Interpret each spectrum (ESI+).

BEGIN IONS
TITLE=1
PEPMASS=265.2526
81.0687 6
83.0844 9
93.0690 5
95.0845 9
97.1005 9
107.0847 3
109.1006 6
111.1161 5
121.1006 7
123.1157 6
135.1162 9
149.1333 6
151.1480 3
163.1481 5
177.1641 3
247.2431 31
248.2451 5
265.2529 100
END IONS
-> Ion formula C18H33O+; adduct and structure open. Likely class: Fatty Acyls. Retention time: 6.6 min.
Annotated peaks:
  265.2529: C18H33O+ precursor
  177.1641: C13H21+ loss of C5H12O
  163.1481: C12H19+
  151.1480: C11H19+
  135.1162: C10H15+
  123.1157: C9H15+
  121.1006: C9H13+
  111.1161: C8H15+
  109.1006: C8H13+
  107.0847: C8H11+
  97.1005: C7H13+
  95.0845: C7H11+
  93.0690: C7H9+
  83.0844: C6H11+

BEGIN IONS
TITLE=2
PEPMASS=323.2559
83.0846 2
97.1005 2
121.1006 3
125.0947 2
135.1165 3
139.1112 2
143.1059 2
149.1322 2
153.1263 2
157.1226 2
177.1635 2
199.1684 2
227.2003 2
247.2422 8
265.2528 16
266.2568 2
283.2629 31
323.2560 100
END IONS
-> Ion formula probably C18H36NaO3+. Retention time: 6.6 min.
Annotated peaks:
  323.2560: C18H36NaO3+ precursor
  283.2629: C18H35O2+ loss of HNaO
  265.2528: C18H33O+ loss of H3NaO2
  247.2422: C18H31+ loss of H5NaO3
  227.2003: C14H27O2+ loss of C4H9NaO
  199.1684: C12H23O2+
  177.1635: C13H21+
  157.1226: C9H17O2+
  153.1263: C10H17O+
  149.1322: C11H17+
  143.1059: C8H15O2+
  139.1112: C9H15O+
  135.1165: C10H15+
  121.1006: C9H13+
  97.1005: C7H13+
  83.0846: C6H11+

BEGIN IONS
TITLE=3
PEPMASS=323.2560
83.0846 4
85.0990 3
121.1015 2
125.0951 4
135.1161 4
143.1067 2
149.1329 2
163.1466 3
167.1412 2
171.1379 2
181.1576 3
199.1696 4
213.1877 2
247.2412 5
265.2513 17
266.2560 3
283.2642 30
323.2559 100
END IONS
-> Ion formula probably C18H36NaO3+. Retention time: 6.6 min.
Annotated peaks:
  323.2559: C18H36NaO3+ precursor
  265.2513: C18H33O+ loss of H3NaO2
  247.2412: C18H31+ loss of H5NaO3
  199.1696: C12H23O2+
  181.1576: C12H21O+
  171.1379: C10H19O2+
  167.1412: C9H20NaO+
  149.1329: C11H17+
  143.1067: C8H15O2+
  135.1161: C10H15+
  125.0951: C8H13O+
  121.1015: C9H13+
  83.0846: C6H11+

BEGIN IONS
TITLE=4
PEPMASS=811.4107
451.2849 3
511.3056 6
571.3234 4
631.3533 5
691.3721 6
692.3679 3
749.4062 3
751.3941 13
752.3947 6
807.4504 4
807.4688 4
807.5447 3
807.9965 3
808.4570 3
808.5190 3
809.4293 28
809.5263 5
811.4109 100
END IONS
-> Ion formula probably C39H64NaO16+. This scan alone may not settle the call. Retention time: 6.6 min.

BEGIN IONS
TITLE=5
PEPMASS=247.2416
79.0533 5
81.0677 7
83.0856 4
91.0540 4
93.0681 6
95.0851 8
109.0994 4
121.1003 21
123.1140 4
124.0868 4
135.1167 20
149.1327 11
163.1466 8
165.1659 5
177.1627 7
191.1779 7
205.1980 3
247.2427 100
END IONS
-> Ion formula C18H31+; adduct and structure open. This scan alone may not settle the call. Retention time: 6.6 min.
Annotated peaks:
  247.2427: C18H31+ precursor
  177.1627: C13H21+ loss of C5H10
  149.1327: C11H17+ loss of C7H14
  135.1167: C10H15+
  121.1003: C9H13+
  95.0851: C7H11+
  91.0540: C7H7+
  83.0856: C6H11+
  79.0533: C6H7+

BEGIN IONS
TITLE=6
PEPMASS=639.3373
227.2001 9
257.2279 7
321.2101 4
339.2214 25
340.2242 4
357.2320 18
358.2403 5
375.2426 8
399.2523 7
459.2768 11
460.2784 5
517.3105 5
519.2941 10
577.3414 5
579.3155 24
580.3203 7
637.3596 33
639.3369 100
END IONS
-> Ion formula probably C31H52NaO12+. This scan alone may not settle the call. Retention time: 6.6 min.

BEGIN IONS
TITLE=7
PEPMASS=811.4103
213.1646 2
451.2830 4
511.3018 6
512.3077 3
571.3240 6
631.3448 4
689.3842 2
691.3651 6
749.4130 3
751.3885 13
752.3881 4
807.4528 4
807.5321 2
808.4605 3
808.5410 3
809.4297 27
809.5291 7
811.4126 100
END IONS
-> Mass differences fit C2H4O2 to 751.3885, C6H12O6 to 631.3448. Retention time: 6.6 min.

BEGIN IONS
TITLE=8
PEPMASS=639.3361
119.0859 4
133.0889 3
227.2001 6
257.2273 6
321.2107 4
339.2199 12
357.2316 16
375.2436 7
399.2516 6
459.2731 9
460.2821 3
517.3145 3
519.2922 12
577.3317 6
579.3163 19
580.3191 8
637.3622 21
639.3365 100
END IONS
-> Ion formula probably C31H52NaO12+. This scan alone may not settle the call. Retention time: 6.6 min.

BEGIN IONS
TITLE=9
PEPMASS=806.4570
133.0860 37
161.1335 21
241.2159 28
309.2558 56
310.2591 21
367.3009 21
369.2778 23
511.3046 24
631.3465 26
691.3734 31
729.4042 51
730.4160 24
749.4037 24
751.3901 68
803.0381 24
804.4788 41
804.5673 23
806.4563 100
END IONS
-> Ion formula probably C39H68NO16+. This scan alone may not settle the call. Retention time: 6.6 min.

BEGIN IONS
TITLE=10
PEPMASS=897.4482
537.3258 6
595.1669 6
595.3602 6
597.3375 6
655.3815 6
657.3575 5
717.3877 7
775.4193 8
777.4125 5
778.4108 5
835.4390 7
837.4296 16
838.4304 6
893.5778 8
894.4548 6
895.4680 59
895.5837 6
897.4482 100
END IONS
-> Ion formula probably C43H70NaO18+. This scan alone may not settle the call. Retention time: 6.6 min.

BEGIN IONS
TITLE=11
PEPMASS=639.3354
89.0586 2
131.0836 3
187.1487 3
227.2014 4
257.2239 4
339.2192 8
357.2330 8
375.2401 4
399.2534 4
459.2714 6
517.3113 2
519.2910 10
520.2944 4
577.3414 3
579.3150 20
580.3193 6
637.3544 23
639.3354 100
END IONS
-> Ion formula probably C31H52NaO12+. This scan alone may not settle the call. Retention time: 6.6 min.

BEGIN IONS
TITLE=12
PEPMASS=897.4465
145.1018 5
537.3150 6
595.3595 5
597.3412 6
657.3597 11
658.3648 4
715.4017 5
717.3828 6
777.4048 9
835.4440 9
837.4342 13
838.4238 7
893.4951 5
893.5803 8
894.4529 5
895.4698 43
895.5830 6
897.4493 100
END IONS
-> Mass differences fit C6H12O6 to 717.3828. Retention time: 6.6 min.

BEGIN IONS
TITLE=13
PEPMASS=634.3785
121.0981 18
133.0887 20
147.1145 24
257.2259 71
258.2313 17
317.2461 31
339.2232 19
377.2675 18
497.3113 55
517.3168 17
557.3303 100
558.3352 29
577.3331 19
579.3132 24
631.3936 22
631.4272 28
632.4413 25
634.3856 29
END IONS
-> Ion formula probably C31H56NO12+. This ion alone may not settle the call. Retention time: 6.6 min.
Annotated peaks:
  634.3856: C31H56NO12+ precursor
  557.3303: C29H49O10+ loss of C2H7NO2
  517.3168: C30H45O7+
  497.3113: C27H45O8+
  377.2675: C23H37O4+
  317.2461: C21H33O2+
  257.2259: C19H29+

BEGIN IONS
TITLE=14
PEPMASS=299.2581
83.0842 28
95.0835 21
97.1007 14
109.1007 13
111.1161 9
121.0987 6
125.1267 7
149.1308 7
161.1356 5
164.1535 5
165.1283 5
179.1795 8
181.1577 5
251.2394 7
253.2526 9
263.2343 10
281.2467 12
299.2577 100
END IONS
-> Ion formula C18H35O3+; adduct and structure open. Retention time: 6.6 min.

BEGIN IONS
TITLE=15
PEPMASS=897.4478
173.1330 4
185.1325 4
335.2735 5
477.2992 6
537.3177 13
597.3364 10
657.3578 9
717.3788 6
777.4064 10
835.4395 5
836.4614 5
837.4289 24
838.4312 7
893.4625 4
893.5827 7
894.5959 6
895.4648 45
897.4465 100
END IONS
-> Ion formula probably C43H70NaO18+. This scan alone may not settle the call. Retention time: 6.6 min.
Annotated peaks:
  897.4465: C43H70NaO18+ precursor
  837.4289: C43H65O16+ loss of H5NaO2
  835.4395: C42H68NaO15+ loss of CH2O3
  777.4064: C41H61O14+
  717.3788: C37H58NaO12+
  657.3578: C35H54NaO10+
  597.3364: C33H50NaO8+
  537.3177: C31H46NaO6+
  477.2992: C31H41O4+
  335.2735: C25H35+
  185.1325: C14H17+
  173.1330: C13H17+

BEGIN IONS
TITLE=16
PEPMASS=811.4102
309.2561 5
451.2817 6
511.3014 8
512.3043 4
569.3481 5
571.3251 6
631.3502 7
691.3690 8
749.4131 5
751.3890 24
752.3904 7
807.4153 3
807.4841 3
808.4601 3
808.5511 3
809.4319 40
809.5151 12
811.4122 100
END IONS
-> Mass differences fit C2H4O2 to 751.3890. Retention time: 6.6 min.

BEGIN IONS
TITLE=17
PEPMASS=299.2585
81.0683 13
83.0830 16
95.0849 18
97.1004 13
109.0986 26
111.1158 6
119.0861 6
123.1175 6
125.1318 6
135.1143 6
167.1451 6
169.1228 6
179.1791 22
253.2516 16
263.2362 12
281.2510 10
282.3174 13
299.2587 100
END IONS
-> Ion formula C18H35O3+; adduct and structure open. This scan alone may not settle the call. Retention time: 6.7 min.

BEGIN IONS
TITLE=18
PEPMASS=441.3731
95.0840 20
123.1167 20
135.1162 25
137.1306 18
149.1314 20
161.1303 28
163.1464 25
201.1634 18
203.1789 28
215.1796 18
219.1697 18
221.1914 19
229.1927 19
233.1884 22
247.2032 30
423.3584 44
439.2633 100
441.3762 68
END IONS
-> By mass alone: 135.1162 C10H15+, 123.1167 C9H15+. Retention time: 6.7 min.

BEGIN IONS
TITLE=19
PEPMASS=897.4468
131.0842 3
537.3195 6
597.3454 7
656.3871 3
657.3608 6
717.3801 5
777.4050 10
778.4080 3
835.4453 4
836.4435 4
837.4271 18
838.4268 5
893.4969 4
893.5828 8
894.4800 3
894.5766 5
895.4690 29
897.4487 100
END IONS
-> Ion formula probably C43H70NaO18+. This scan alone may not settle the call. Retention time: 6.7 min.
Annotated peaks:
  897.4487: C43H70NaO18+ precursor
  838.4268: C41H67NaO16+•
  837.4271: C43H65O16+ loss of H5NaO2
  835.4453: C42H68NaO15+ loss of CH2O3
  717.3801: C37H58NaO12+
  657.3608: C35H54NaO10+
  656.3871: C36H57NaO9+•
  537.3195: C31H46NaO6+

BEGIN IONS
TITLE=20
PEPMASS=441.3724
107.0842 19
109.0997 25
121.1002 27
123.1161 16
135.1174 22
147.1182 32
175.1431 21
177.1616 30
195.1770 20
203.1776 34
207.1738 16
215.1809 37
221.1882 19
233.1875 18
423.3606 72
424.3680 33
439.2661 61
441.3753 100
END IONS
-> Mass differences fit H2O to 423.3606. By mass alone: 123.1161 C9H15+, 121.1002 C9H13+. Retention time: 6.7 min.

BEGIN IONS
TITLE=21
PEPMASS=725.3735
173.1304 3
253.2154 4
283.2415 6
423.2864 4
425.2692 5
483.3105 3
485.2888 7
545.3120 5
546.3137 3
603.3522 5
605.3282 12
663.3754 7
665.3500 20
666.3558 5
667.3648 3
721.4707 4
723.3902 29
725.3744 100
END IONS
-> Ion formula probably C35H58NaO14+. This scan alone may not settle the call. Retention time: 6.7 min.

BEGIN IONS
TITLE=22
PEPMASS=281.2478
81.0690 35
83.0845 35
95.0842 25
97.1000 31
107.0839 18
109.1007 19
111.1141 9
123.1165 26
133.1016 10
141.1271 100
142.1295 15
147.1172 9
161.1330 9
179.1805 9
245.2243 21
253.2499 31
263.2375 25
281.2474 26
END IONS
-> Ion formula C18H33O2+; adduct and structure open. This scan alone may not settle the call. Retention time: 6.7 min.
Annotated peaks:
  281.2474: C18H33O2+ precursor
  263.2375: C18H31O+ loss of H2O
  147.1172: C11H15+
  141.1271: C9H17O+
  133.1016: C10H13+
  123.1165: C9H15+
  109.1007: C8H13+
  97.1000: C7H13+
  83.0845: C6H11+
  81.0690: C6H9+

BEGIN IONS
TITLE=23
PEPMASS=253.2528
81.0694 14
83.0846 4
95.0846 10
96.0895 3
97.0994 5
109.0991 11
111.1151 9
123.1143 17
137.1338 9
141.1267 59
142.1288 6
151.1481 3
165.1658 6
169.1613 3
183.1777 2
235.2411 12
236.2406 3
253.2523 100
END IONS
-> Ion formula probably C17H33O+. This scan alone may not settle the call. Retention time: 6.7 min.
Annotated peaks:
  253.2523: C17H33O+ precursor
  235.2411: C17H31+ loss of H2O
  151.1481: C11H19+
  141.1267: C9H17O+
  95.0846: C7H11+
  83.0846: C6H11+
  81.0694: C6H9+
Possible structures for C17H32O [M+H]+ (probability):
  heptadec-16-en-7-one, C=CCCCCCCCCC(=O)CCCCCC: 10%
  4-(4-pentylcyclohexyl)cyclohexan-1-ol, CCCCCC1CCC(C2CCC(O)CC2)CC1: 5%
  heptadec-16-en-2-one, C=CCCCCCCCCCCCCCC(C)=O: 3%
  not listed: 82%

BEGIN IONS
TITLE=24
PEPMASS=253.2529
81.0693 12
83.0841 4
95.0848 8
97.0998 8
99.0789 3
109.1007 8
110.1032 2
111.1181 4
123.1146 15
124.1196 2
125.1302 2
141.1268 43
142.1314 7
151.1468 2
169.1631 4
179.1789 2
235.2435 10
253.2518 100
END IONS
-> Ion formula probably C17H33O+. This scan alone may not settle the call. Retention time: 6.7 min.
Annotated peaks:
  253.2518: C17H33O+ precursor
  179.1789: C13H23+ loss of C4H10O
  141.1268: C9H17O+
  109.1007: C8H13+
  95.0848: C7H11+
  81.0693: C6H9+

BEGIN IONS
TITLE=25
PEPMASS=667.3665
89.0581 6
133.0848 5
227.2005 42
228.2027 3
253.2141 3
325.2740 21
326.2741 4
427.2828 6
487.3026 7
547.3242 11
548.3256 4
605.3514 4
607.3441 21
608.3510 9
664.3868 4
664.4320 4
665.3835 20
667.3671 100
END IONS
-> Mass differences fit C2H4O2 to 607.3441, C6H12O6 to 487.3026. Retention time: 6.8 min.

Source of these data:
Species: Homo sapiens
MS platform: maXis
Study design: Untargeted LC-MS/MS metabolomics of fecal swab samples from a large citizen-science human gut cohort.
Material: feces
Extract: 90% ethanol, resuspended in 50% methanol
Dataset: AmericanGut3K dataset
